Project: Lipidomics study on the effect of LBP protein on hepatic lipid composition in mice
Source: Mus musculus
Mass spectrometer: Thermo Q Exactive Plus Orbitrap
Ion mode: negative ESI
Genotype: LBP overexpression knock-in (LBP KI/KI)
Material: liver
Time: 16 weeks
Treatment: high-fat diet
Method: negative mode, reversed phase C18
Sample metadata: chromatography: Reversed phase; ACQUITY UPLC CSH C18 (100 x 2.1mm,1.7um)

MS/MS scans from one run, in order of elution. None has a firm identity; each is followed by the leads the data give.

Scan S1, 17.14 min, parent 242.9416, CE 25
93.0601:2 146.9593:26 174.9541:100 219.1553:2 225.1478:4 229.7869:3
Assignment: Reads as inorganic or metal-containing ion. Confidence 0.80. The spectrum may be mixed.

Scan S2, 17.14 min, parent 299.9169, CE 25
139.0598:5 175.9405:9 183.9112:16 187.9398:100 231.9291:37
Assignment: Reads as inorganic or metal-containing ion. Confidence 0.80.

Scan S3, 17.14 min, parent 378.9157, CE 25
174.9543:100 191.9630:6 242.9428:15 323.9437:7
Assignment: Reads as inorganic or metal-containing ion. Confidence 0.65. The spectrum may be mixed.

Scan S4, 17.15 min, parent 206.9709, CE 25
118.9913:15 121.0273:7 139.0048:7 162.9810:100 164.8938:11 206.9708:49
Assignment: Reads as inorganic or metal-containing ion. Confidence 0.80.

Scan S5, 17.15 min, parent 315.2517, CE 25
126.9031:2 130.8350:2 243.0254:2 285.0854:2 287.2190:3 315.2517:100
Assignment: Ion formula probably C18H35O4-. This scan alone may not settle the call.

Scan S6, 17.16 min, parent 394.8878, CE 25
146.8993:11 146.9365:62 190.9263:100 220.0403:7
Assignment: Reads as inorganic or metal-containing ion. Confidence 0.80.

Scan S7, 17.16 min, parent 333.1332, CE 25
112.9838:6[C2H2NaO4-] 140.8993:2 265.1460:100[C12H25O4S- loss of CHNaO2] 265.1788:3
Assignment: [M-H+HCOONa]- of C12H26O4S; a weak lead is Dodecyl sulfate, CCCCCCCCCCCCOS(=O)(=O)O or something close to it. This ion alone may not settle the call. Confidence 0.65.

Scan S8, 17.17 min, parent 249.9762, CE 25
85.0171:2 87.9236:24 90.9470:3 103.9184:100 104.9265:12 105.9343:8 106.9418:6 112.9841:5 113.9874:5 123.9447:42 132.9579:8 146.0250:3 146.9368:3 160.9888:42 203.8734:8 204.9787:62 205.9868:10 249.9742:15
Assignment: Reads as inorganic or metal-containing ion. Confidence 0.80.

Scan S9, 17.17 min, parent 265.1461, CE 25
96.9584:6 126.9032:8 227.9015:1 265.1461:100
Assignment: Ion formula probably C12H25O4S-.

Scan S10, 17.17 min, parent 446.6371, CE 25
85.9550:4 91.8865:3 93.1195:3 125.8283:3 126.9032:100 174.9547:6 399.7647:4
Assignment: Reads as inorganic or metal-containing ion. Confidence 0.65.

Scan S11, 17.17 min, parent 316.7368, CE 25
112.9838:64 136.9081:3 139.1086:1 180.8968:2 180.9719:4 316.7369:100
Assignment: Reads as inorganic or metal-containing ion. Confidence 0.80. The spectrum may be mixed.

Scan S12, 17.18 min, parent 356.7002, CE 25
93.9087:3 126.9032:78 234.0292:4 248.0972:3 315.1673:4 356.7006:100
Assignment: Reads as inorganic or metal-containing ion. Confidence 0.65.

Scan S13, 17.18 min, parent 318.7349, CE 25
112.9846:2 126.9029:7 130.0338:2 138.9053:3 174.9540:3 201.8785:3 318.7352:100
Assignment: Reads as inorganic or metal-containing ion. Confidence 0.80.

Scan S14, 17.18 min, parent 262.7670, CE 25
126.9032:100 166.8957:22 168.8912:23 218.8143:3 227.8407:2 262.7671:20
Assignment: Reads as inorganic or metal-containing ion. Confidence 0.80. The spectrum may be mixed.

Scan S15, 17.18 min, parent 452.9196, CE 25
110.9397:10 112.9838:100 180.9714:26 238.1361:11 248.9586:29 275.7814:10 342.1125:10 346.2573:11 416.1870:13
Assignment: Reads as inorganic or metal-containing ion. Confidence 0.80.

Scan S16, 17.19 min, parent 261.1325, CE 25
97.0638:5 125.0955:46[C8H13O-] 126.9033:94 187.0956:100[C9H15O4- loss of C3H6O2] 217.1203:5 261.1328:50[C12H21O6- precursor]
Assignment: Ion formula probably C12H21O6-. This scan alone may not settle the call. Confidence 0.83. The spectrum may be mixed.

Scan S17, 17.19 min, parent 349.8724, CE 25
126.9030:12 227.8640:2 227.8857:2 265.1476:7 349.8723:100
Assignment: Reads as inorganic or metal-containing ion. Confidence 0.80.

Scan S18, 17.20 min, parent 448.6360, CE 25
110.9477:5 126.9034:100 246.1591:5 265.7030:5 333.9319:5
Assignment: Reads as inorganic or metal-containing ion. Confidence 0.65.

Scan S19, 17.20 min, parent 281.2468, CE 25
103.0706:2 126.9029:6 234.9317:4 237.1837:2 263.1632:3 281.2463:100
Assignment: The ion is C18H33O2-. Possibly formed in the source.

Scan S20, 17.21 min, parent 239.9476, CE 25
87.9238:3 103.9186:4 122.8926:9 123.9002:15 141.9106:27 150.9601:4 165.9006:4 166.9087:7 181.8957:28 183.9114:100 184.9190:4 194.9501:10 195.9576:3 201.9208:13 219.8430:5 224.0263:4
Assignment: Reads as inorganic or metal-containing ion. Confidence 0.80. The spectrum may be mixed.

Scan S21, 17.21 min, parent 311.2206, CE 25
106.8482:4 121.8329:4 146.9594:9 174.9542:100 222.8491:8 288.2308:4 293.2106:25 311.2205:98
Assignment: Ion formula probably C18H31O4-.

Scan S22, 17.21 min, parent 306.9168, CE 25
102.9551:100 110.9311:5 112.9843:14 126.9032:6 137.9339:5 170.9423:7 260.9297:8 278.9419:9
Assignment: Reads as inorganic or metal-containing ion. Confidence 0.80.
